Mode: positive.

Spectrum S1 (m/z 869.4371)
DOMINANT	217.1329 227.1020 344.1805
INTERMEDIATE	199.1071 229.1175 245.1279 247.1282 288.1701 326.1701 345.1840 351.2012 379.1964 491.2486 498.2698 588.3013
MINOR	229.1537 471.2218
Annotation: Ion formula probably C42H61N8O12+. (p = 0.69). Observed at 8.8 min.
Peak assignments: 588.3013 = C29H42N5O8+; 498.2698 = C26H36N5O5+; 351.2012 = C17H27N4O4+; 344.1805 = C15H26N3O6+; 326.1701 = C15H24N3O5+; 288.1701 = C16H22N3O2+; 247.1282 = C10H19N2O5+; 245.1279 = C14H17N2O2+; 229.1537 = C11H21N2O3+; 229.1175 = C10H17N2O4+; 227.1020 = C10H15N2O4+; 217.1329 = C13H17N2O+; 199.1071 = C9H15N2O3+

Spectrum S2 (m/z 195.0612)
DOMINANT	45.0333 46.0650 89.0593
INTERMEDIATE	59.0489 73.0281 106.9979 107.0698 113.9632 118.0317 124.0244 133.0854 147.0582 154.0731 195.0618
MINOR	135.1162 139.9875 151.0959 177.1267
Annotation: Ion formula probably C6H15N2OS2+. This spectrum alone may not be enough to confirm it. (p = 0.73). Observed at 8.8 min.
Peak assignments: 195.0618 = C6H15N2OS2+ (precursor); 147.0582 = C5H11N2OS+; 124.0244 = C3H10NS2+; 118.0317 = C4H8NOS+; 106.9979 = C3H7S2+; 59.0489 = C3H7O+; 46.0650 = C2H8N+; 45.0333 = C2H5O+
Structure candidates for C6H14N2OS2 [M+H]+, most likely first: 0.14 CSSCCNC(=O)CCN (in silico); 0.86 none of these

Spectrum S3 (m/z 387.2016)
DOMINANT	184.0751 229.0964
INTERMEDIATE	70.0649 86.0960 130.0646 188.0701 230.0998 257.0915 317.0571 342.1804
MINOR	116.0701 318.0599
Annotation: Formula candidates: C20H27N4O4+ 0.85. If right, neutral C20H26N4O4, [M+H]+. Under C20H27N4O4+: fragment formulas: 342.1804 C19H24N3O3+, 257.0915 C14H13N2O3+, 229.0964 C13H13N2O2+, 188.0701 C11H10NO2+, 184.0751 C12H10NO+, 130.0646 C9H8N+, 116.0701 C5H10NO2+, 86.0960 C5H12N+, 70.0649 C4H8N+. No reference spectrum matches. Observed at 8.8 min.

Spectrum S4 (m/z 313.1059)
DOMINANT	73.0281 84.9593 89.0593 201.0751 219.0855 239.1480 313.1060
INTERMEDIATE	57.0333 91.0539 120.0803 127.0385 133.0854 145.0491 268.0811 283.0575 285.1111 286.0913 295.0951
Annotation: Mass differences fit H2O to 295.0951, CO to 285.1111. Low-mass fragments fit 145.0491 C6H9O4+, 133.0854 C6H13O3+, 127.0385 C6H7O3+, 120.0803 C8H10N+, 91.0539 C7H7+, 89.0593 C4H9O2+, 73.0281 C3H5O2+, 57.0333 C3H5O+. Formula: undetermined. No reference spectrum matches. Observed at 8.9 min.

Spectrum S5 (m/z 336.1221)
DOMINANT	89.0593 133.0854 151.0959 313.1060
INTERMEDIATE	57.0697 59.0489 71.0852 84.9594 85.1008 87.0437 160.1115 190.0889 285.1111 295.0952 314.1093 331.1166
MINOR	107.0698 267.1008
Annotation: Low-mass fragments fit 151.0959 C6H15O4+, 133.0854 C6H13O3+, 89.0593 C4H9O2+, 87.0437 C4H7O2+, 85.1008 C6H13+, 71.0852 C5H11+, 59.0489 C3H7O+, 57.0697 C4H9+. Formula: undetermined. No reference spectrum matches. Observed at 8.9 min.

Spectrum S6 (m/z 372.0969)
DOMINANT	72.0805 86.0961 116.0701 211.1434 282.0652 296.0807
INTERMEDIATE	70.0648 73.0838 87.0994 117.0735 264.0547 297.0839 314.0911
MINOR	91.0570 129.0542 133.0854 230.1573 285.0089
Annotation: Low-mass fragments fit 116.0701 C5H10NO2+, 86.0961 C5H12N+, 72.0805 C4H10N+, 70.0648 C4H8N+. Formula: undetermined. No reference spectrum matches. Observed at 8.9 min.

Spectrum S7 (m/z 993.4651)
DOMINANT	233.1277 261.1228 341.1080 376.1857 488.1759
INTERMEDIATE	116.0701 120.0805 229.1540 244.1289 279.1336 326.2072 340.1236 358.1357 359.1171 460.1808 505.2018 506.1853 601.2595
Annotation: Low-mass fragments fit 120.0805 C8H10N+, 116.0701 C5H10NO2+. Formula: undetermined. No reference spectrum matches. Observed at 8.8 min.

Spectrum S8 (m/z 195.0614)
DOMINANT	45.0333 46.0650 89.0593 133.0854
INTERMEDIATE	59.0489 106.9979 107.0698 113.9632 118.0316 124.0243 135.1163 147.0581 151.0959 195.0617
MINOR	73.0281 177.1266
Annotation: Ion formula probably C6H15N2OS2+. This spectrum alone may not be enough to confirm it. (p = 0.73). Observed at 8.8 min.
Peak assignments: 195.0617 = C6H15N2OS2+ (precursor); 147.0581 = C5H11N2OS+; 124.0243 = C3H10NS2+; 118.0316 = C4H8NOS+; 106.9979 = C3H7S2+; 59.0489 = C3H7O+; 46.0650 = C2H8N+; 45.0333 = C2H5O+
Structure candidates for C6H14N2OS2 [M+H]+, most likely first: 0.14 CSSCCNC(=O)CCN (in silico); 0.86 none of these

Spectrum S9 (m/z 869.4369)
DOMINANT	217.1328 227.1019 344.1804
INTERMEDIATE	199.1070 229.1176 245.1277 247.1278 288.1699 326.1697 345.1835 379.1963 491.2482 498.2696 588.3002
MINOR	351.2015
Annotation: Ion formula probably C42H61N8O12+. (p = 0.69). Observed at 8.9 min.
Peak assignments: 498.2696 = C26H36N5O5+; 379.1963 = C18H27N4O5+; 351.2015 = C17H27N4O4+; 344.1804 = C15H26N3O6+; 326.1697 = C15H24N3O5+; 288.1699 = C16H22N3O2+; 247.1278 = C10H19N2O5+; 245.1277 = C14H17N2O2+; 229.1176 = C10H17N2O4+; 227.1019 = C10H15N2O4+; 217.1328 = C13H17N2O+; 199.1070 = C9H15N2O3+

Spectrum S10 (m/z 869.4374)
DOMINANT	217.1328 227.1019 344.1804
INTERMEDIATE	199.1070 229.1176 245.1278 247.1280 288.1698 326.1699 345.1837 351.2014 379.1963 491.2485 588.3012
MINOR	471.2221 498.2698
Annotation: Ion formula probably C42H61N8O12+. (p = 0.69). Observed at 8.8 min.
Peak assignments: 588.3012 = C29H42N5O8+; 498.2698 = C26H36N5O5+; 379.1963 = C18H27N4O5+; 351.2014 = C17H27N4O4+; 344.1804 = C15H26N3O6+; 326.1699 = C15H24N3O5+; 288.1698 = C16H22N3O2+; 247.1280 = C10H19N2O5+; 245.1278 = C14H17N2O2+; 229.1176 = C10H17N2O4+; 227.1019 = C10H15N2O4+; 217.1328 = C13H17N2O+; 199.1070 = C9H15N2O3+

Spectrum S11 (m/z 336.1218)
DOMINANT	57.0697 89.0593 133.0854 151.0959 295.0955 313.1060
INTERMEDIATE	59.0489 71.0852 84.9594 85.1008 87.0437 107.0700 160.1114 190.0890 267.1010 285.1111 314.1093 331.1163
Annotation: Low-mass fragments fit 160.1114 C11H14N+, 151.0959 C6H15O4+, 133.0854 C6H13O3+, 107.0700 C4H11O3+, 89.0593 C4H9O2+, 87.0437 C4H7O2+, 85.1008 C6H13+, 71.0852 C5H11+, 59.0489 C3H7O+, 57.0697 C4H9+. Formula: undetermined. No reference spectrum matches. Observed at 8.9 min.

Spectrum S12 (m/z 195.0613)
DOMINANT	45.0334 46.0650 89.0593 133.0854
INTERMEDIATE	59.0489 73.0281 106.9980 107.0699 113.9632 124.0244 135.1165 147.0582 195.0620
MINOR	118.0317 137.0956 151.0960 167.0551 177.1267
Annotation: Ion formula probably C6H15N2OS2+. This spectrum alone may not be enough to confirm it. (p = 0.73). Observed at 8.8 min.
Peak assignments: 195.0620 = C6H15N2OS2+ (precursor); 147.0582 = C5H11N2OS+; 124.0244 = C3H10NS2+; 118.0317 = C4H8NOS+; 106.9980 = C3H7S2+; 59.0489 = C3H7O+; 46.0650 = C2H8N+; 45.0334 = C2H5O+
Structure candidates for C6H14N2OS2 [M+H]+, most likely first: 0.14 CSSCCNC(=O)CCN (in silico); 0.86 none of these

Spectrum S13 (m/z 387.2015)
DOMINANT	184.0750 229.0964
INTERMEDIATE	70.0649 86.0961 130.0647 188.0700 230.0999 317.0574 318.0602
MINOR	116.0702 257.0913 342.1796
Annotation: Formula candidates: C20H27N4O4+ 0.85. If right, neutral C20H26N4O4, [M+H]+. Under C20H27N4O4+: peaks explained: 342.1796 C19H24N3O3+, 257.0913 C14H13N2O3+, 229.0964 C13H13N2O2+, 188.0700 C11H10NO2+, 184.0750 C12H10NO+, 130.0647 C9H8N+, 116.0702 C5H10NO2+, 86.0961 C5H12N+, 70.0649 C4H8N+. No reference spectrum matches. Observed at 8.8 min.

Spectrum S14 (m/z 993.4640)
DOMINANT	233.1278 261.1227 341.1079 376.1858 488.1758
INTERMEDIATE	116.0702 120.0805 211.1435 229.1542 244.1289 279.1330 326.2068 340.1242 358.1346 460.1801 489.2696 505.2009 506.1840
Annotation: Low-mass fragments fit 120.0805 C8H10N+, 116.0702 C5H10NO2+. Formula: undetermined. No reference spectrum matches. Observed at 8.8 min.

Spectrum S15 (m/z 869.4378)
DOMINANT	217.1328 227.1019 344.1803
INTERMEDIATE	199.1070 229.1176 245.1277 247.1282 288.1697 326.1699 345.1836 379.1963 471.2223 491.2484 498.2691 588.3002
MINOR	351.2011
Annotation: Ion formula probably C42H61N8O12+. (p = 0.69). Observed at 8.8 min.
Peak assignments: 379.1963 = C18H27N4O5+; 344.1803 = C15H26N3O6+; 326.1699 = C15H24N3O5+; 288.1697 = C16H22N3O2+; 247.1282 = C10H19N2O5+; 245.1277 = C14H17N2O2+; 229.1176 = C10H17N2O4+; 227.1019 = C10H15N2O4+; 217.1328 = C13H17N2O+; 199.1070 = C9H15N2O3+

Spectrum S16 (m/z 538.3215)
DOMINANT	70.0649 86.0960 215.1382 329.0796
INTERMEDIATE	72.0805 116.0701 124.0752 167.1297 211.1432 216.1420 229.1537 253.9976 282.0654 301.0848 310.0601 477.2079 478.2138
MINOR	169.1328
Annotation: Low-mass fragments fit 124.0752 C7H10NO+, 116.0701 C5H10NO2+, 86.0960 C5H12N+, 72.0805 C4H10N+, 70.0649 C4H8N+. Formula: undetermined. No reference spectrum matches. Observed at 8.9 min.

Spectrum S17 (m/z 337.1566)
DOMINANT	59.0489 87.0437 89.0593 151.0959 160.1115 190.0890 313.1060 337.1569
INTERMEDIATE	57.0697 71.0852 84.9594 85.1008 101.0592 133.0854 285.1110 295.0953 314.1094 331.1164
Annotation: Ion C17H25N2O3S+, likely [M+H]+ of C17H24N2O3S; structure open. (p = 0.75). Observed at 8.9 min.
Peak assignments: 337.1569 = C17H25N2O3S+ (precursor); 190.0890 = C8H16NO2S+; 160.1115 = C11H14N+; 101.0592 = C5H9O2+; 87.0437 = C4H7O2+; 85.1008 = C6H13+; 71.0852 = C5H11+; 59.0489 = C3H7O+; 57.0697 = C4H9+

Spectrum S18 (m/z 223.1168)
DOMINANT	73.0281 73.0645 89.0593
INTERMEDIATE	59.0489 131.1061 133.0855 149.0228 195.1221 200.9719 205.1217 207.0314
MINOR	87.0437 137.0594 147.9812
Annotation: [M+H]+ of C9H18O6; best candidate, uncertain: 2-[2-[2-(2-hydroxyethoxy)ethoxy]ethoxy]ethyl formate, O=COCCOCCOCCOCCO. (p = 0.50). Observed at 8.8 min.
Peak assignments: 195.1221 = C8H19O5+; 137.0594 = C8H9O2+; 133.0855 = C6H13O3+; 131.1061 = C7H15O2+; 89.0593 = C4H9O2+; 87.0437 = C4H7O2+; 73.0645 = C4H9O+; 73.0281 = C3H5O2+; 59.0489 = C3H7O+
Structure candidates for C9H18O6 [M+H]+, most likely first: 0.50 2-[2-[2-(2-hydroxyethoxy)ethoxy]ethoxy]ethyl formate, O=COCCOCCOCCOCCO; 0.50 none of these

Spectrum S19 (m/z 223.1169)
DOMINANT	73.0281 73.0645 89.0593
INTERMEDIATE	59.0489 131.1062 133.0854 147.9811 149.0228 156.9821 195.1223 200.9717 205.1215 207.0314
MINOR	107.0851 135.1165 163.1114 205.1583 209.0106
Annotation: [M+H]+ of C9H18O6; best candidate, uncertain: 2-[2-[2-(2-hydroxyethoxy)ethoxy]ethoxy]ethyl formate, O=COCCOCCOCCOCCO. (p = 0.50). Observed at 8.8 min.
Peak assignments: 195.1223 = C8H19O5+; 133.0854 = C6H13O3+; 131.1062 = C7H15O2+; 107.0851 = C8H11+; 89.0593 = C4H9O2+; 73.0645 = C4H9O+; 73.0281 = C3H5O2+; 59.0489 = C3H7O+
Structure candidates for C9H18O6 [M+H]+, most likely first: 0.50 2-[2-[2-(2-hydroxyethoxy)ethoxy]ethoxy]ethyl formate, O=COCCOCCOCCOCCO; 0.50 none of these

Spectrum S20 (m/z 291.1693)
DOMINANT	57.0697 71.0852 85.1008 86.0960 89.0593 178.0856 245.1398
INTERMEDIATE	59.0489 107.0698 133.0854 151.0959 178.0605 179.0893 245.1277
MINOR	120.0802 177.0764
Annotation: Ion C16H23N2O3+, likely [M+H]+ of C16H22N2O3; structure open. (p = 0.86). Observed at 8.8 min.
Peak assignments: 245.1398 = C15H19NO2+•; 245.1277 = C14H17N2O2+; 178.0856 = C10H12NO2+; 120.0802 = C8H10N+; 107.0698 = C4H11O3+; 86.0960 = C5H12N+; 85.1008 = C6H13+; 71.0852 = C5H11+; 59.0489 = C3H7O+; 57.0697 = C4H9+

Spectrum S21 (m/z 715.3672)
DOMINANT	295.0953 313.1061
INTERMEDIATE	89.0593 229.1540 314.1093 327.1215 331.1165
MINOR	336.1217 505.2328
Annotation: Low-mass fragments fit 89.0593 C4H9O2+. Formula candidates: C40H51N4O8+ 0.09. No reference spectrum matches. Observed at 8.9 min.

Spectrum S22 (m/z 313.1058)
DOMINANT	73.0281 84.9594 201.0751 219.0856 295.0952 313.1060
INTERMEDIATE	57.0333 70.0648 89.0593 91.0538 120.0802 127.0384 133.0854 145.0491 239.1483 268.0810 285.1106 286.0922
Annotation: Mass differences fit H2O to 295.0952, CO to 285.1106. Low-mass fragments fit 145.0491 C6H9O4+, 133.0854 C6H13O3+, 127.0384 C6H7O3+, 120.0802 C8H10N+, 91.0538 C7H7+, 89.0593 C4H9O2+, 73.0281 C3H5O2+, 70.0648 C4H8N+, 57.0333 C3H5O+. Formula: undetermined. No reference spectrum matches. Observed at 8.9 min.

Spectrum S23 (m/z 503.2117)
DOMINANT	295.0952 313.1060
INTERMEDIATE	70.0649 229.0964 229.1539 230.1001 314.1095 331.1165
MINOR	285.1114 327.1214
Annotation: Low-mass fragments fit 70.0649 C4H8N+. Formula candidates: C24H31N4O8+ 0.19. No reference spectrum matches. Observed at 8.8 min.

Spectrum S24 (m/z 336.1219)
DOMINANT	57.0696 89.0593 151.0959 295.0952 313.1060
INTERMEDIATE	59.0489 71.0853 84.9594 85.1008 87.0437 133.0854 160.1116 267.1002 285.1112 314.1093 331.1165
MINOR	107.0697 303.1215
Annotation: Low-mass fragments fit 160.1116 C11H14N+, 151.0959 C6H15O4+, 133.0854 C6H13O3+, 89.0593 C4H9O2+, 87.0437 C4H7O2+, 85.1008 C6H13+, 71.0853 C5H11+, 59.0489 C3H7O+, 57.0696 C4H9+. Formula: undetermined. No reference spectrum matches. Observed at 8.8 min.

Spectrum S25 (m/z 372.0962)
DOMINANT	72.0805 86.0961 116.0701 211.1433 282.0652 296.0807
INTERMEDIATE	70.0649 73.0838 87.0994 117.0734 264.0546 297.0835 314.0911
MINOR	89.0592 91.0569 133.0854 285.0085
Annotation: Low-mass fragments fit 116.0701 C5H10NO2+, 86.0961 C5H12N+, 72.0805 C4H10N+, 70.0649 C4H8N+. Formula candidates: C21H14N3O4+ 0.34. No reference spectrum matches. Observed at 8.9 min.

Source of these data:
Species: Archangium primigenium
Instrument: Orbitrap Fusion
Method: Orbitrap Fusion
Study: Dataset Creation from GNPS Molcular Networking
